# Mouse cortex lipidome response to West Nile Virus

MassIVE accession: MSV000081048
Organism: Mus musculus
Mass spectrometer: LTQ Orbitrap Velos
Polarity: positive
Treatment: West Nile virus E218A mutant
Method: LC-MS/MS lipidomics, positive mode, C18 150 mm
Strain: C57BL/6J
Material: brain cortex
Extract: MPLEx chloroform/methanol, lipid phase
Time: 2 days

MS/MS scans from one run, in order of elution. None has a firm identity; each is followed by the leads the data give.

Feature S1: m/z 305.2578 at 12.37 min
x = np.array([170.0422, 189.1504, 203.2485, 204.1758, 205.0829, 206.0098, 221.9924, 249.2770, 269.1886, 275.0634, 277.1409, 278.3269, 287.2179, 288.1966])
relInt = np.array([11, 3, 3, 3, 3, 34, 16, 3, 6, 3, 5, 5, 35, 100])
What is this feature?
Tentative composition C19H33N2O+. A better scan would help confirm this. Much of the strong signal is not assigned to this ion.

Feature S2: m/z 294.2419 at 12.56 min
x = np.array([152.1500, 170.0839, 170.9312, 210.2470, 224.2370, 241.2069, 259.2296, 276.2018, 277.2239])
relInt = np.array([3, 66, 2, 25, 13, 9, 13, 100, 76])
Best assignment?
Tentative composition C18H32NO2+. Much of the strong signal is not assigned to this ion.

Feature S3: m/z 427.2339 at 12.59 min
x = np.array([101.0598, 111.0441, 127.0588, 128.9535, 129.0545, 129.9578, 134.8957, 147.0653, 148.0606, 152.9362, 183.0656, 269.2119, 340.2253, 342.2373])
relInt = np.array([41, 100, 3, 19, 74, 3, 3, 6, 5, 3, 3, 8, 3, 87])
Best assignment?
Small ions: 129.0545 C6H9O3+, 111.0441 C6H7O2+, 101.0598 C5H9O2+.

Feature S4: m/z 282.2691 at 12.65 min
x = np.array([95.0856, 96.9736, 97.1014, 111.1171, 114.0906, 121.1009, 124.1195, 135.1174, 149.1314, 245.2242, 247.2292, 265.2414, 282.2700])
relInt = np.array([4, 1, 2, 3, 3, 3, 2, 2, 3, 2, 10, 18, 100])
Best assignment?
Unassigned.

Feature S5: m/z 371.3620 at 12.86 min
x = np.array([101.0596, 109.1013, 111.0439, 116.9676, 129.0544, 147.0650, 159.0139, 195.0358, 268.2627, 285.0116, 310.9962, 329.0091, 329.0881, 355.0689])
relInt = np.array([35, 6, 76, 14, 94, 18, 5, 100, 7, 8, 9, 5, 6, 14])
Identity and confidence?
Tentative composition C22H47N2O2+. A better scan would help confirm this. Much of the strong signal is not assigned to this ion.

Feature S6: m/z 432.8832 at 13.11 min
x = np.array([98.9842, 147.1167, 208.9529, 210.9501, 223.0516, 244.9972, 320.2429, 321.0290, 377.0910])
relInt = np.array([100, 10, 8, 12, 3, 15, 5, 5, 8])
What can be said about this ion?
Likely inorganic or metal-containing ion.

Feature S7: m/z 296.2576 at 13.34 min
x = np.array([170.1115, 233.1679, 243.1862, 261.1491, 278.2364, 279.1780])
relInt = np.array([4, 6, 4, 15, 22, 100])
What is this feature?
Ion formula C18H34NO2+; adduct and structure open. A better scan would help confirm this. Much of the strong signal is not assigned to this ion.

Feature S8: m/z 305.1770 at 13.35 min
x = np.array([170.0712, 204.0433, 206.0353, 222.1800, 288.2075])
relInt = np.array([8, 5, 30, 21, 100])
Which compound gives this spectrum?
Ion formula C18H26ClN2+; adduct and structure open. A better scan would help confirm this. Much of the strong signal is not assigned to this ion.

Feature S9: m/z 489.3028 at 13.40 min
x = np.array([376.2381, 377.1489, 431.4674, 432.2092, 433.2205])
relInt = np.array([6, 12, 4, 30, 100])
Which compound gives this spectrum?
Tentative composition C29H44O4P+. What was isolated is the M+2 isotope of that ion.

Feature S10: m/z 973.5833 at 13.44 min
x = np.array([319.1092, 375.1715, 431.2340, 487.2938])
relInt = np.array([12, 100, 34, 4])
ann = ["C17H20O4P+", "C21H28O4P+", "", ""]
What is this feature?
Tentative composition C58H87O8P2+.
Chance of each structure for C29H43O4P [2M+H]+: CC(C)(C)c1cc2c(c(C(C)(C)C)c1)OP(=O)(O)Oc1c(cc(C(C)(C)C)cc1C(C)(C)C)C2 (30%); not listed (70%)

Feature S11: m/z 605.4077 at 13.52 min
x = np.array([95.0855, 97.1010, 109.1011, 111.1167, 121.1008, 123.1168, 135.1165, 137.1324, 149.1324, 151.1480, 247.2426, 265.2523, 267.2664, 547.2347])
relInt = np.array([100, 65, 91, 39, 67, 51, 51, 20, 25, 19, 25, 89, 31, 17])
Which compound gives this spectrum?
Small ions: 151.1480 C11H19+, 149.1324 C11H17+, 137.1324 C10H17+, 135.1165 C10H15+, 123.1168 C9H15+, 121.1008 C9H13+, 111.1167 C8H15+, 109.1011 C8H13+, 97.1010 C7H13+, 95.0855 C7H11+.

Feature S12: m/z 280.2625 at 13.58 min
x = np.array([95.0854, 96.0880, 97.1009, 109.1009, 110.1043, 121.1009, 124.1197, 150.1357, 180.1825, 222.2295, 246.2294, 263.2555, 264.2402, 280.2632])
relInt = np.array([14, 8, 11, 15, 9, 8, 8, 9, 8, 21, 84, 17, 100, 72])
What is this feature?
Ion formula C18H34NO+; adduct and structure open. A better scan would help confirm this. Much of the strong signal is not assigned to this ion.

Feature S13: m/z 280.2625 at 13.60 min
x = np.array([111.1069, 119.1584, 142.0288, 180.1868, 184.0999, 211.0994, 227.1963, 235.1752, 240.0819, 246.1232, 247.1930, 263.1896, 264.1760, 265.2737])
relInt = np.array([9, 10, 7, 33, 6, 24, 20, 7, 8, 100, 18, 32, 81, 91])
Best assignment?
Tentative composition C18H34NO+. Much of the strong signal is not assigned to this ion.

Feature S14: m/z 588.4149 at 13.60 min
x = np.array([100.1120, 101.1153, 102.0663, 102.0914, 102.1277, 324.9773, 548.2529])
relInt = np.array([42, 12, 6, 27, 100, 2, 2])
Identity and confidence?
Small ions: 102.1277 C6H16N+, 102.0914 C5H12NO+, 102.0663 C3H8N3O+, 100.1120 C6H14N+.

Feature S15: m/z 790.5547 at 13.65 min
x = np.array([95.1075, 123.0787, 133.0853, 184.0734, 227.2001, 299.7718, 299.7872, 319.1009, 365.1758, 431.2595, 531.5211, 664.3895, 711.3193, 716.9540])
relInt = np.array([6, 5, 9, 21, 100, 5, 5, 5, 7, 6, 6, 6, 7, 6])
ann = ["", "", "", "C5H15NO4P+", "C14H27O2+", "", "", "", "C23H25O4+", "C29H35O3+", "", "", "", ""]
Identity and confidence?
Tentative composition C42H81NO10P+.
